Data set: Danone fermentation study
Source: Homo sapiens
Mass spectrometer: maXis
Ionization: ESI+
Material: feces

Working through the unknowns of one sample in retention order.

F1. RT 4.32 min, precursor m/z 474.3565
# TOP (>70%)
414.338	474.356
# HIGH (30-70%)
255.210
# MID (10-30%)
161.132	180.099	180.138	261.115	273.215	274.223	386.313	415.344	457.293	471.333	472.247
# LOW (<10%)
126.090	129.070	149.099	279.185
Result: Tentative composition C29H48NO4+.

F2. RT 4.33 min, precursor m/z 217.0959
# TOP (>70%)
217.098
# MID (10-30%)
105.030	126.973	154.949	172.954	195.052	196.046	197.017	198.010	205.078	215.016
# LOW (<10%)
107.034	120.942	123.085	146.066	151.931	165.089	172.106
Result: No confident match or formula.

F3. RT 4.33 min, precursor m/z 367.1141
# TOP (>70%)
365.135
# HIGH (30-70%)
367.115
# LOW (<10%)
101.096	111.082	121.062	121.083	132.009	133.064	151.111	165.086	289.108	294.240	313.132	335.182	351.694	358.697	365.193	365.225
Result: Tentative composition C19H20NaO6+. A better scan would help confirm this. Some main peaks are unassigned, so the spectrum may be mixed.

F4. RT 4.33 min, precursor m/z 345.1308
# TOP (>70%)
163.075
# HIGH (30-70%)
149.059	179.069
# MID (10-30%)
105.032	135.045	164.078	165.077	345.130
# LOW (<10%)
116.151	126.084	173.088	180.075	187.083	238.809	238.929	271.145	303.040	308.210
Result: Tentative composition C19H21O6+. A better scan would help confirm this.

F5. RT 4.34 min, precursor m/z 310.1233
# TOP (>70%)
166.956 [C3H4O4PS+ (loss of C9H21N)]
# HIGH (30-70%)
116.015 [C4H6NOS+ (loss of C8H19O3P)]
# MID (10-30%)
100.020 [C4H6NS+]	118.031 [C4H8NOS+ (loss of C8H17O3P)]	223.018 [C7H12O4PS+ (loss of C5H13N)]	254.062	310.124 [C12H25NO4PS+ (precursor)]
# LOW (<10%)
101.024	117.018	119.034	167.955	184.968	198.000	205.123	235.127	275.201	279.083	293.215
Result: Ion C12H25NO4PS+, likely [M+H]+ of C12H24NO4PS; structure open. Confidence 0.82.

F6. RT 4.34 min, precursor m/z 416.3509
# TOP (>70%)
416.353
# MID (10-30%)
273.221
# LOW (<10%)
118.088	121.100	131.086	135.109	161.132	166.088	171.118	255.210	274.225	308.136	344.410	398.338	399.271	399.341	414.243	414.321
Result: Losses from the precursor: H2O to 398.338. Low-mass fragments fit 161.132 C12H17+, 121.100 C9H13+.

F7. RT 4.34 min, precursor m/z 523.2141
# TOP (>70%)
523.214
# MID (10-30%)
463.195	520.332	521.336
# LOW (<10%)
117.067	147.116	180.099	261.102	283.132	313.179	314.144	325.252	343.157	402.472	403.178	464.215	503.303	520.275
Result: Tentative composition C24H36NaO11+. A better scan would help confirm this.

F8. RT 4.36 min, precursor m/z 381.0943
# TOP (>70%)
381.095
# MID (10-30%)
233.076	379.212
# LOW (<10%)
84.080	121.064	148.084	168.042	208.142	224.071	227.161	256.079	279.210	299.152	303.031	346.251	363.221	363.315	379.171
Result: Low-mass fragments fit 121.064 C8H9O+, 84.080 C5H10N+.

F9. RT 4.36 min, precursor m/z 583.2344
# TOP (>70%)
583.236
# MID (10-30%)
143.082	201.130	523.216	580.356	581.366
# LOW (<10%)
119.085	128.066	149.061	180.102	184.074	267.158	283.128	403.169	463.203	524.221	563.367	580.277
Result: Losses from the precursor: C6H12O6 to 403.169. Low-mass fragments fit 119.085 C9H11+.

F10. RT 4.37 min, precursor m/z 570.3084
# TOP (>70%)
180.101 [C10H14NO2+]
# HIGH (30-70%)
261.106	430.335	490.350 [C29H48NO5+ (loss of SO3)]	570.310 [C29H48NO8S+ (precursor)]
# MID (10-30%)
181.104	255.209 [C19H27+]	273.222 [C16H33OS+]	305.187 [C22H25O+]	332.105	337.096 [C16H19NO5S+•]	384.286 [C25H38NO2+ (loss of C4H10O6S)]	412.324	431.334	472.327	491.350	510.281	567.304
Result: Tentative composition C29H48NO8S+. A better scan would help confirm this. Confidence 0.83.

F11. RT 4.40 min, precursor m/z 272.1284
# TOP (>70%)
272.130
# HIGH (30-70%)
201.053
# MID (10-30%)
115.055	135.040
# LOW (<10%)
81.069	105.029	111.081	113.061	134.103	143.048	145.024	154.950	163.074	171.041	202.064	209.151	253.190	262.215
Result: Low-mass fragments fit 81.069 C6H9+.

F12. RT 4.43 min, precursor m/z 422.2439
# TOP (>70%)
130.064 [C9H8N+]
# HIGH (30-70%)
293.187 [C21H25O+ (loss of C4H7N3O2)]
# MID (10-30%)
168.103	180.101 [C10H14NO2+]
# LOW (<10%)
101.058 [C5H9O2+]	131.068	145.103	147.115 [C11H15+]	162.977	205.122	268.175	294.189	305.185 [C17H25N2O3+ (loss of C8H7N)]	385.248	385.316	420.229	420.301	422.248
Result: Ion C25H32N3O3+, likely [M+H]+ of C25H31N3O3; structure open. Confidence 0.83.

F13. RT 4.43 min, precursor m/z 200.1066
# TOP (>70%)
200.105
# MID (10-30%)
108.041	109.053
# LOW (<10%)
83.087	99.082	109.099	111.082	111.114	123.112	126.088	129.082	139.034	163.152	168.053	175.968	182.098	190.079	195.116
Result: Tentative composition C13H14NO+. A better scan would help confirm this.

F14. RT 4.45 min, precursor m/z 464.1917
# TOP (>70%)
149.059 [C9H9O2+]
# HIGH (30-70%)
149.022 [C8H5O3+]
# MID (10-30%)
89.058 [C4H9O2+]	193.086	237.075	341.104
# LOW (<10%)
90.062	105.034 [C7H5O+]	150.025	150.063	180.104	193.050	211.093	223.133	243.061	292.192	342.105	419.289
Result: Ion C23H30NO9+, likely [M+NH4]+ of C23H26O9; structure open. A better scan would help confirm this. Confidence 0.72.

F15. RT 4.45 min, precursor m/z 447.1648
# TOP (>70%)
149.059 [C9H9O2+]
# HIGH (30-70%)
149.023
# MID (10-30%)
89.059 [C4H9O2+]	193.085 [C11H13O3+]
# LOW (<10%)
105.033 [C7H5O+]	139.110	150.064	168.098	193.051	194.119	237.075	241.144	281.104	319.195	320.189	341.095	429.255	445.282
Result: Ion C23H27O9+, likely [M+H]+ of C23H26O9; structure open. Class: Benzene and substituted derivatives. A better scan would help confirm this. Confidence 0.88.
Chance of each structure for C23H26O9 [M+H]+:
  O=C(OCCOCCOC(=O)c1ccccc1C(=O)OCCOCCO)c1ccccc1 (in silico): 0.20
  not listed: 0.80

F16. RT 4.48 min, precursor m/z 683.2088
# TOP (>70%)
353.099 [C20H17O6+]
# MID (10-30%)
354.106	366.139 [C29H18+•]
# LOW (<10%)
141.084	164.107	180.103	181.115	337.103	337.678	338.114	339.128	355.103	365.135 [C22H21O5+]	367.144	681.383
Result: Tentative composition C36H36NaO12+. A better scan would help confirm this. Confidence 0.79.

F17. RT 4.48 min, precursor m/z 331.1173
# TOP (>70%)
149.059 [C9H9O2+ (loss of C9H10O4)]
# HIGH (30-70%)
165.054 [C9H9O3+ (loss of C9H10O3)]
# MID (10-30%)
121.027 [C7H5O2+]
# LOW (<10%)
105.030	150.062	166.057	277.212
Result: Ion C18H19O6+, likely [M+H]+ of C18H18O6; structure open. A better scan would help confirm this. Confidence 0.93.
Chance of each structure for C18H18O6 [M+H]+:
  O=C(OCCOCCOC(=O)c1ccc(O)cc1)c1ccccc1 (in silico): 0.15
  O=C(OCCOCCOC(=O)c1ccccc1O)c1ccccc1 (in silico): 0.06
  not listed: 0.79

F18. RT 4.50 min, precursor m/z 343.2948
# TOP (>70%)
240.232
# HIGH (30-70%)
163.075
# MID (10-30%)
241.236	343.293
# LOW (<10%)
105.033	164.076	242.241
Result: Tentative composition C19H39N2O3+. A better scan would help confirm this.

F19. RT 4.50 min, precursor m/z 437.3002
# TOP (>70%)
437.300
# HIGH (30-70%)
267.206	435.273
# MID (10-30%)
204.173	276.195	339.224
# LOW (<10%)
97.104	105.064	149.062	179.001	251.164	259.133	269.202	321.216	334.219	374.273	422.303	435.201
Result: Low-mass fragments fit 105.064 C3H9N2O2+.

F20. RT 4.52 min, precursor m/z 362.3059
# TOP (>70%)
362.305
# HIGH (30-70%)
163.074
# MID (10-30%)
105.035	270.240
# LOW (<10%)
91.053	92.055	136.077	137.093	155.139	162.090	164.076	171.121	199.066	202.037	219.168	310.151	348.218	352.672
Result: Tentative composition C23H40NO2+.

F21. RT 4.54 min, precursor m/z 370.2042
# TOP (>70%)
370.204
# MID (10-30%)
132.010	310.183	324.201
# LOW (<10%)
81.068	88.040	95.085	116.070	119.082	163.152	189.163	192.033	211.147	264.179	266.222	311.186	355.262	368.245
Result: Tentative composition C19H32NO4S+. A better scan would help confirm this.

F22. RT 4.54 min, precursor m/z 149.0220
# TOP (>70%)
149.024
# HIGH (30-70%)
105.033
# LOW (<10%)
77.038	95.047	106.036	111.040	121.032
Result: Losses from the precursor: CO2 to 105.033. Low-mass fragments fit 77.038 C6H5+.

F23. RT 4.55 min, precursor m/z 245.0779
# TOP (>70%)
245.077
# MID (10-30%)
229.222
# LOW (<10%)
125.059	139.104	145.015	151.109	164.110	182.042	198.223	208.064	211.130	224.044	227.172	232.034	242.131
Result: Tentative composition C12H14NaO4+. A better scan would help confirm this.

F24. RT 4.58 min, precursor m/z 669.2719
# TOP (>70%)
669.270 [C30H46NaO15+ (precursor)]
# HIGH (30-70%)
337.104 [C20H17O5+]	353.098
# MID (10-30%)
609.252 [C30H41O13+ (loss of H5NaO2)]
# LOW (<10%)
133.067	149.059 [C9H9O2+]	169.103	180.100	293.183	335.222	338.108	343.148 [C18H24NaO5+]	347.182	354.102	549.227	610.268	666.431	667.338
Result: Tentative composition C30H46NaO15+. A better scan would help confirm this. Confidence 0.81.

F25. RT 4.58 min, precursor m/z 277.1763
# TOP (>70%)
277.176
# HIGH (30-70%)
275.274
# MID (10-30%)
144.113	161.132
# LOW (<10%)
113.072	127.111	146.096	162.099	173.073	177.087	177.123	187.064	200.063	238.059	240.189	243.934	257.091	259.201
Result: Tentative composition C15H26NaO3+. A better scan would help confirm this.
